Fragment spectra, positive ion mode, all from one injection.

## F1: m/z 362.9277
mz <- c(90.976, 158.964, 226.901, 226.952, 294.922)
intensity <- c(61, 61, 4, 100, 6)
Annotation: Likely inorganic or metal-containing ion. Confidence 0.80. It comes off at 875 s.

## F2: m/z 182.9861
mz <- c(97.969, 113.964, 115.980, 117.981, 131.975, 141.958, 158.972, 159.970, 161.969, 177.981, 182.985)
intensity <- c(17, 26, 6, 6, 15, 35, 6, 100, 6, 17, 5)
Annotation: Likely inorganic or metal-containing ion. Confidence 0.80. It comes off at 884 s.

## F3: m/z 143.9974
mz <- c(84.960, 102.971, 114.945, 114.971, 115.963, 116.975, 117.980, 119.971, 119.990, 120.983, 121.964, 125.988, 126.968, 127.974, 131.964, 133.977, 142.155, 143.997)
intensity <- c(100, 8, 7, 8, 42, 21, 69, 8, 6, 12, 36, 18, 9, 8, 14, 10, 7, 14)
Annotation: Likely inorganic or metal-containing ion. Confidence 0.80. It comes off at 882 s.

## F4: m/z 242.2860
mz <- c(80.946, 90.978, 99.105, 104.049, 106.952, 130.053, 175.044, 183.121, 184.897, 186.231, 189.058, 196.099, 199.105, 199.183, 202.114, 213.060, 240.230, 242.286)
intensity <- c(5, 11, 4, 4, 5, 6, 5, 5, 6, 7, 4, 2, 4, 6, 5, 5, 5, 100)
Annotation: Best ion formula, uncertain: C16H36N+. A better scan would help confirm this. It comes off at 877 s.

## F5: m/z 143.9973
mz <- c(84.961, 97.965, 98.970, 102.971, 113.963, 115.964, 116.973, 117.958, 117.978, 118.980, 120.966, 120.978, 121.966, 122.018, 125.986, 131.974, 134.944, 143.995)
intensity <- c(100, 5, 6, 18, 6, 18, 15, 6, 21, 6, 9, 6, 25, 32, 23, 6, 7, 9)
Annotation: Likely inorganic or metal-containing ion. Confidence 0.80. It comes off at 884 s.

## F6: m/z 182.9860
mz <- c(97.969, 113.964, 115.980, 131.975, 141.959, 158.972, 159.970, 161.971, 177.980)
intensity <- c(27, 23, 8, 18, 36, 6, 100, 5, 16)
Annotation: Likely inorganic or metal-containing ion. Confidence 0.80. It comes off at 885 s.

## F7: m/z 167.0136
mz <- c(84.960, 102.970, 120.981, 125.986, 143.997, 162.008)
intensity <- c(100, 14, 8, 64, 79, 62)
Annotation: Likely manganese adduct ion: MnC6H10NO+. Confidence 0.63. It comes off at 883 s.

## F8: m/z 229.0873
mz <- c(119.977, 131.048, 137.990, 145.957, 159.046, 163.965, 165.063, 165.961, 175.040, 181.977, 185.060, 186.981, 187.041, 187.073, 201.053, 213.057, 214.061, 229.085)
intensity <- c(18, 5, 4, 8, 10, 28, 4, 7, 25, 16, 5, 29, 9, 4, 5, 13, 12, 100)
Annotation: Ion C14H13O3+, likely [M+H]+ of C14H12O3; structure open. It comes off at 879 s.

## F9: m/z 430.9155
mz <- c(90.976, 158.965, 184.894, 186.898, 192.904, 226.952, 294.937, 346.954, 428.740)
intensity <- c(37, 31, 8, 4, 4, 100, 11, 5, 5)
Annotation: Likely inorganic or metal-containing ion. Confidence 0.80. It comes off at 873 s.

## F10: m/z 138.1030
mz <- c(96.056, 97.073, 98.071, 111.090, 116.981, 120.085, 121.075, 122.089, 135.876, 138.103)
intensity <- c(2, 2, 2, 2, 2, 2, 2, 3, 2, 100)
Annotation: Best ion formula, uncertain: C7H12N3+. It comes off at 876 s.

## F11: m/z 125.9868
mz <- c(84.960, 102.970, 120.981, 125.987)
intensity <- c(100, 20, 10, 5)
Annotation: Likely calcium adduct ion: CaC3H4NO2+. Confidence 0.65. It comes off at 883 s.

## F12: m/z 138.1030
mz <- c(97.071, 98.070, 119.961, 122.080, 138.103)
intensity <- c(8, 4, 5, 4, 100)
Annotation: Ion formula C7H12N3+; adduct and structure open. A better scan would help confirm this. It comes off at 878 s.

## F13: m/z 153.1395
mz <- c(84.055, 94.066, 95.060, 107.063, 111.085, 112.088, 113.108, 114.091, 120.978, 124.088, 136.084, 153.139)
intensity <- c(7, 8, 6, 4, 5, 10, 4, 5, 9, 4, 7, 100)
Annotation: Best ion formula, uncertain: C9H17N2+. A better scan would help confirm this. It comes off at 874 s.

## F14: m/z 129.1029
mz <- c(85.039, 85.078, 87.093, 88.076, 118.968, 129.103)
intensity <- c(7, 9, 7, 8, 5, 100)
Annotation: Ion formula C6H13N2O+; adduct and structure open. A better scan would help confirm this. Confidence 0.94. It comes off at 876 s.
Fragment ions: 85.039: C3H5N2O+; 85.078: C4H9N2+; 87.093: C4H11N2+; 88.076: C4H10NO+; 129.103: C6H13N2O+ (precursor)

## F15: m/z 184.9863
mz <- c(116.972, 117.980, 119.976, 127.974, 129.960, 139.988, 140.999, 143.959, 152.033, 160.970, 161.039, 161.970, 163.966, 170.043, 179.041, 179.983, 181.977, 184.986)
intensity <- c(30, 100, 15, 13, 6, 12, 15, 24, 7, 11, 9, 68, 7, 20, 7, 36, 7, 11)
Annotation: Likely inorganic or metal-containing ion. Confidence 0.80. It comes off at 882 s.

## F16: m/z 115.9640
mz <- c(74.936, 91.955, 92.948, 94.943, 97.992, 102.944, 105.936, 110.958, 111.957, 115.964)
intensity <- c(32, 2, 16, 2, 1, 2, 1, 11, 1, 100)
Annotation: Likely inorganic or metal-containing ion. Confidence 0.80. It comes off at 881 s.

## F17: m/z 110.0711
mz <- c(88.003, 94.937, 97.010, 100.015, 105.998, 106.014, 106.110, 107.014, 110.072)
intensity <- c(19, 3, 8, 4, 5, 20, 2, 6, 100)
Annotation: Ion C5H8N3+, likely [M+H]+ of C5H7N3; structure open. It comes off at 874 s.

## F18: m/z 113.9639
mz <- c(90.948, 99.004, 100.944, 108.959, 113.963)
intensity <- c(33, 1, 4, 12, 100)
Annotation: Likely inorganic or metal-containing ion. Confidence 0.80. It comes off at 885 s.

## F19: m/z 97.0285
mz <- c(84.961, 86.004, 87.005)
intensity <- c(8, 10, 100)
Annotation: Best ion formula, uncertain: C5H5O2+. Much of the strong signal is not assigned to this ion. It comes off at 883 s.

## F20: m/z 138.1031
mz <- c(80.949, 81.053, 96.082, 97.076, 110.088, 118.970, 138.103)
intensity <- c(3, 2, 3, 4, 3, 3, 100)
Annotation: Best ion formula, uncertain: C7H12N3+. It comes off at 875 s.

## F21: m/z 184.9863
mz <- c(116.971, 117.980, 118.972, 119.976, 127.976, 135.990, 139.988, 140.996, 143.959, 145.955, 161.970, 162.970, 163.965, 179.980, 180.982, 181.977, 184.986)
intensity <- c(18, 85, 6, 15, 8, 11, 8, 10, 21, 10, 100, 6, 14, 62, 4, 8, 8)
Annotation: Likely inorganic or metal-containing ion. Confidence 0.80. It comes off at 880 s.

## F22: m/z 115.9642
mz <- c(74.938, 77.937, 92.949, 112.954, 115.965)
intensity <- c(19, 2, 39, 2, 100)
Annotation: Likely inorganic or metal-containing ion. A better scan would help confirm this. Confidence 0.78. It comes off at 879 s.

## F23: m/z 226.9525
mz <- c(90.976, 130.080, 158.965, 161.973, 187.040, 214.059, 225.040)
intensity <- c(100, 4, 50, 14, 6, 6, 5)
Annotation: Likely inorganic or metal-containing ion. Confidence 0.80. It comes off at 874 s.

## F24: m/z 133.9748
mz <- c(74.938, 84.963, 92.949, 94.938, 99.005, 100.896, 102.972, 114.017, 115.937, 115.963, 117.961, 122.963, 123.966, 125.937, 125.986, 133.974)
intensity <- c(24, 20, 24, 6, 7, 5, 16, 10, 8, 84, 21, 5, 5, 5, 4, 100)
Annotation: Likely inorganic or metal-containing ion. Confidence 0.80. It comes off at 881 s.

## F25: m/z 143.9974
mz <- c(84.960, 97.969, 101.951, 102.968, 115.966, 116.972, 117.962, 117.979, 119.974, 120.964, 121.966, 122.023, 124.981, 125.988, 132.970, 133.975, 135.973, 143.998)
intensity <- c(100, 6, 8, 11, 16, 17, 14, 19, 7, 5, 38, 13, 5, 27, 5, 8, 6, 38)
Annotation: Likely inorganic or metal-containing ion. Confidence 0.80. It comes off at 883 s.

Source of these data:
Sample origin: Citrus sinensis
Acquired on: maXis 4G
Preparation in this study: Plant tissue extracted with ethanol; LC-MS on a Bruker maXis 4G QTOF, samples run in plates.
Material: Roots
Strain: Hamlin
Hlb disease rating: 1
Genotype: rootstock: Swingle
Title: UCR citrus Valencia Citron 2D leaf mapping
